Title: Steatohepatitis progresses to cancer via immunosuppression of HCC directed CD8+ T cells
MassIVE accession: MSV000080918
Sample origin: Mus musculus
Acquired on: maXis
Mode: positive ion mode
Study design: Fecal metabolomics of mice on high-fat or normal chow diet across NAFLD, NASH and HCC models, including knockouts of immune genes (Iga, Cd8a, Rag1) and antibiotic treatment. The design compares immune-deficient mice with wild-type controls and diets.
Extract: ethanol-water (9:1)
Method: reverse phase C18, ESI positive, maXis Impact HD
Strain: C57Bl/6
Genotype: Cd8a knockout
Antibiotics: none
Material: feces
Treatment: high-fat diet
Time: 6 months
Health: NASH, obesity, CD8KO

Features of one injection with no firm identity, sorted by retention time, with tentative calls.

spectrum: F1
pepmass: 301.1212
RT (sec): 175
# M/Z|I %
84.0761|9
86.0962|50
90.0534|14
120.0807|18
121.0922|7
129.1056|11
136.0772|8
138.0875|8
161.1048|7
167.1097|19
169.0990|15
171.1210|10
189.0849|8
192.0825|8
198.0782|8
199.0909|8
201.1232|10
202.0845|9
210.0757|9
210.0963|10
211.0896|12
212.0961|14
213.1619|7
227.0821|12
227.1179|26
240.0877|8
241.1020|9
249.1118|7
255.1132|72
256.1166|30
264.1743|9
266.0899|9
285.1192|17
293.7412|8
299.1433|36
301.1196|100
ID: Fragments with one fitting formula: 120.0807 C8H10N+, 86.0962 C5H12N+. Possible markers: 120.0807 (phenylalanine immonium), 86.0962 (leucine or isoleucine immonium).

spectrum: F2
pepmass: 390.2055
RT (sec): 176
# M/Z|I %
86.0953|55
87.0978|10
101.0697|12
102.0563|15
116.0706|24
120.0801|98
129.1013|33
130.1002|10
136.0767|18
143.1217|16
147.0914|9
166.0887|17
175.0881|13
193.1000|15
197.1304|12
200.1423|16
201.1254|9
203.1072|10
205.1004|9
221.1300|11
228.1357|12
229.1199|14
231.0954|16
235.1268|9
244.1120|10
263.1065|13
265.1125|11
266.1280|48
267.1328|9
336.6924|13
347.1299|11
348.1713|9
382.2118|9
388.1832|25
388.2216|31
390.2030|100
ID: Fragments with one fitting formula: 147.0914 C9H11N2+, 136.0767 C8H10NO+, 116.0706 C5H10NO2+, 102.0563 C4H8NO2+. Possible markers: 136.0767 (tyrosine immonium).

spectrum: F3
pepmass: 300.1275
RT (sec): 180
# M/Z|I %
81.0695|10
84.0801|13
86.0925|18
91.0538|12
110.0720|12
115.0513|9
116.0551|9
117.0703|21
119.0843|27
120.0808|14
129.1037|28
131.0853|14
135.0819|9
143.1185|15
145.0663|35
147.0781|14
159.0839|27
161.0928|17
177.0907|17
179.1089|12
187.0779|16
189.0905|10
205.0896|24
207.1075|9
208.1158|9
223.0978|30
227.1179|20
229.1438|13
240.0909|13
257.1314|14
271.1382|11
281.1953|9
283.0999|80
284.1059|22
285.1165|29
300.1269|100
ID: Precursor loses NH3 to 283.0999. Fragments with one fitting formula: 135.0819 C9H11O+, 131.0853 C10H11+, 120.0808 C8H10N+, 117.0703 C9H9+, 84.0801 C5H10N+. Possible markers: 120.0808 (phenylalanine immonium), 84.0801 (lysine or pipecolate immonium).

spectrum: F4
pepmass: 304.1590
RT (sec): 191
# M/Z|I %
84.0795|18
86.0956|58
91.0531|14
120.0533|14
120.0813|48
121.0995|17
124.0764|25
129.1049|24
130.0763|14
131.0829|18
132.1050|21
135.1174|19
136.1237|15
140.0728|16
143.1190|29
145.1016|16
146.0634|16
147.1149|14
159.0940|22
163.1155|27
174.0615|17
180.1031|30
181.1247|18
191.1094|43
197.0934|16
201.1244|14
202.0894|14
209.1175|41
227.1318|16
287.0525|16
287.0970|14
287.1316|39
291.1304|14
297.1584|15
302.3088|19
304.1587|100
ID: Precursor loses NH3 to 287.1316. Fragments with one fitting formula: 145.1016 C11H13+, 135.1174 C10H15+, 120.0813 C8H10N+, 86.0956 C5H12N+. Possible markers: 120.0813 (phenylalanine immonium), 86.0956 (leucine or isoleucine immonium).

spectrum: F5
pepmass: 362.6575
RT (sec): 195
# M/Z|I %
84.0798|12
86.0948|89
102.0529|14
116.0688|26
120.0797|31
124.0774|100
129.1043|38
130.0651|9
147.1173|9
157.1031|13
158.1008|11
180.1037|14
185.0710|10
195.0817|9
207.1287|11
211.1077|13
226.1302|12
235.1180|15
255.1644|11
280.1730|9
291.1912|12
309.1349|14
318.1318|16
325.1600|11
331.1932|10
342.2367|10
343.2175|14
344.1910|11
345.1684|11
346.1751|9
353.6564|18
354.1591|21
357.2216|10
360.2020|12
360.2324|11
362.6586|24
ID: Fragments with one fitting formula: 147.1173 C11H15+, 130.0651 C9H8N+, 84.0798 C5H10N+.

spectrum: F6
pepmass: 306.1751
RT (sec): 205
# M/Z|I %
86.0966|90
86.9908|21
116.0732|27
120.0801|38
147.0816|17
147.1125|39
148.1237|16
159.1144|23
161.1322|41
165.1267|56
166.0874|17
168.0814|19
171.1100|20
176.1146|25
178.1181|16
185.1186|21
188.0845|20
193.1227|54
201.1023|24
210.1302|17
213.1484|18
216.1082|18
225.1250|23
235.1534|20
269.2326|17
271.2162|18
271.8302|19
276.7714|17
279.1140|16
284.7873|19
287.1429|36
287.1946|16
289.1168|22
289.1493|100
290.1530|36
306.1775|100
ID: Ranked ion formulas (unconfirmed): C14H28NO4S+ 0.18. Precursor loses NH3 to 289.1493. Fragments with one fitting formula: 147.1125 C6H15N2O2+, 86.0966 C5H12N+. Possible markers: 86.0966 (leucine or isoleucine immonium).

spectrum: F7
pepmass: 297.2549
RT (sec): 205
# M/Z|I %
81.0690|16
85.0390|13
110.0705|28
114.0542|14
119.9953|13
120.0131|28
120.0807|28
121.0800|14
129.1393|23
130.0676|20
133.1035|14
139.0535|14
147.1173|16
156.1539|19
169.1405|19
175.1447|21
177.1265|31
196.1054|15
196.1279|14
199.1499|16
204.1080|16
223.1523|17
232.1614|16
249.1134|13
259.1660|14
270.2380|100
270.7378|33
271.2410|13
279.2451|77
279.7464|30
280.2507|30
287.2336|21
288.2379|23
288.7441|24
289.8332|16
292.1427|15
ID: Precursor loses H2O to 279.2451. Fragments with one fitting formula: 147.1173 C11H15+, 129.1393 C7H17N2+, 85.0390 C3H5N2O+.

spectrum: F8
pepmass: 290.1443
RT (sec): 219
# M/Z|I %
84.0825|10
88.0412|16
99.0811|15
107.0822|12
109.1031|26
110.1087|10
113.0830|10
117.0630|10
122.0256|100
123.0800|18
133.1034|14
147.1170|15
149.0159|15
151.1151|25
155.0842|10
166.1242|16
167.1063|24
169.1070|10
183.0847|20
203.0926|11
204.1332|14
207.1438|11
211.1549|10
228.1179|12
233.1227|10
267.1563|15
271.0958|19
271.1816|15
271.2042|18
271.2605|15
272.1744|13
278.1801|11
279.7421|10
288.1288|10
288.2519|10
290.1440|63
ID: Fragments with one fitting formula: 166.1242 C10H16NO+.

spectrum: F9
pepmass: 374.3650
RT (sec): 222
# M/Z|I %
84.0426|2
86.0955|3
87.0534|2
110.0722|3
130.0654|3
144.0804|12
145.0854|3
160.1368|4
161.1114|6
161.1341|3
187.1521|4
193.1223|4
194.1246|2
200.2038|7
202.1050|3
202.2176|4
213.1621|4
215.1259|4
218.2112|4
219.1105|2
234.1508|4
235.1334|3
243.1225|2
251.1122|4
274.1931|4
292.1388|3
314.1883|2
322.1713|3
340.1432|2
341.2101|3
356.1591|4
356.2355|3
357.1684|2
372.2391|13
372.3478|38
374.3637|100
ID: Ion formula probably C22H48NO3+. A better scan would help confirm this.

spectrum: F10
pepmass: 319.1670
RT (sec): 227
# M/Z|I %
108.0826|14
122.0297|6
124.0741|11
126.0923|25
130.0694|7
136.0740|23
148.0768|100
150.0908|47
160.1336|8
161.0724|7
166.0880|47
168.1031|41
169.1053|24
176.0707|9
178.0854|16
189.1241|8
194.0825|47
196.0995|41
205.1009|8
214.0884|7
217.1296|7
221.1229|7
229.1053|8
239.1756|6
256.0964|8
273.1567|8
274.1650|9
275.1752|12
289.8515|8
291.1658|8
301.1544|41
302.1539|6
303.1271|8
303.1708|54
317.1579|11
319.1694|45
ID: Likely formula C17H22N2O4 ([M+H]+, ion C17H23N2O4+). Confidence 0.78.
Annotated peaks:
  m/z 319.1694 precursor
  m/z 301.1544 C17H21N2O3+ (H2O lost)
  m/z 275.1752 C16H23N2O2+ (CO2 lost)
  m/z 256.0964 C15H14NO3+ (C2H9NO lost)
  m/z 205.1009 C16H13+
  m/z 196.0995 C13H12N2+•
  m/z 194.0825 C10H12NO3+
  m/z 189.1241 C8H17N2O3+
  m/z 178.0854 C10H12NO2+
  m/z 176.0707 C10H10NO2+
  m/z 168.1031 C9H14NO2+
  m/z 161.0724 C9H9N2O+
  m/z 160.1336 C8H18NO2+
  m/z 150.0908 C9H12NO+
  m/z 148.0768 C9H10NO+
  m/z 126.0923 C7H12NO+

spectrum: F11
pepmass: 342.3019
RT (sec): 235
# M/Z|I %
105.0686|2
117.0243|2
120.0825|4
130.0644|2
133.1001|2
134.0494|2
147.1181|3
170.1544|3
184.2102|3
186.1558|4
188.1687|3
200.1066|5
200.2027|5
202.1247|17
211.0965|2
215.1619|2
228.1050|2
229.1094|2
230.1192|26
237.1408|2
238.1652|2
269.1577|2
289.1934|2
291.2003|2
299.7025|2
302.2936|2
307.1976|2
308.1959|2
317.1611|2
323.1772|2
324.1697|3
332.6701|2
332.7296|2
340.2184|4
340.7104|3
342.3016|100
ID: Not annotated.

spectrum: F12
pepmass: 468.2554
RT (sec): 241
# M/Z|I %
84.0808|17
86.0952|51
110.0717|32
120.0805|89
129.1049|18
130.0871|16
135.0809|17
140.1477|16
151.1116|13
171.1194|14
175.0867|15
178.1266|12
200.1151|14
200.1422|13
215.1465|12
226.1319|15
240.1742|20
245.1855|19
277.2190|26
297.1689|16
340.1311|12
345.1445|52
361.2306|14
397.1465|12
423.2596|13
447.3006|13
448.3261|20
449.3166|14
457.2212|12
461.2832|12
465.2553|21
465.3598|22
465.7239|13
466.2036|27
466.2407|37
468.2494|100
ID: Fragments with one fitting formula: 130.0871 C6H12NO2+, 120.0805 C8H10N+, 84.0808 C5H10N+. Possible markers: 120.0805 (phenylalanine immonium), 84.0808 (lysine or pipecolate immonium).

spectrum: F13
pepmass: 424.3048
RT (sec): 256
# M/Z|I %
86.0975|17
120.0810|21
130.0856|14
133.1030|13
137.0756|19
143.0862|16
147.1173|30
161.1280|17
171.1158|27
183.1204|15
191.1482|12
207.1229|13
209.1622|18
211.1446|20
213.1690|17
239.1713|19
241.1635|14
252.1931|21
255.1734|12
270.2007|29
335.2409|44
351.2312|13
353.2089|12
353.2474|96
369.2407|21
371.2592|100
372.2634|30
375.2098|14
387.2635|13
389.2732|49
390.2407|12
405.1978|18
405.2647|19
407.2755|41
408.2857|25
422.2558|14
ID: The ion is C24H42NO5+. A better scan would help confirm this.

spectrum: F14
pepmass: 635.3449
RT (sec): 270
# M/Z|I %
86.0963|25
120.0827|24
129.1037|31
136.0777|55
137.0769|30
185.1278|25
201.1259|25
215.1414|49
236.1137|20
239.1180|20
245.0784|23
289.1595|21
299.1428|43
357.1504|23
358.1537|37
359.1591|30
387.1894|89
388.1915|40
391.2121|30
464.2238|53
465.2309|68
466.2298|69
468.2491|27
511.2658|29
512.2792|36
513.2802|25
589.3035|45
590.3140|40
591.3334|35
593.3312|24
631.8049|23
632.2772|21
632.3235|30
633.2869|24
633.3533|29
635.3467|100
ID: Precursor loses C2H2O to 593.3312, C2H6O to 589.3035. Fragments with one fitting formula: 129.1037 C6H13N2O+, 86.0963 C5H12N+. Possible markers: 86.0963 (leucine or isoleucine immonium).

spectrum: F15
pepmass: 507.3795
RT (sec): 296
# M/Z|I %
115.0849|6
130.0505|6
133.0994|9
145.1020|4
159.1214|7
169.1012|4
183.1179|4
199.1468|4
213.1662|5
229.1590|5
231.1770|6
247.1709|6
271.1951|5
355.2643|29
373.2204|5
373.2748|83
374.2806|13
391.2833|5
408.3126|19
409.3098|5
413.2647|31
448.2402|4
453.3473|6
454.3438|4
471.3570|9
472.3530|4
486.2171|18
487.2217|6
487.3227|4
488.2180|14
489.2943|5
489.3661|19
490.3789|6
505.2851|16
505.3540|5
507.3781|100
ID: Precursor loses H2O to 489.3661, 2 H2O to 471.3570. Fragments with one fitting formula: 169.1012 C13H13+, 145.1020 C11H13+, 130.0505 C5H8NO3+.
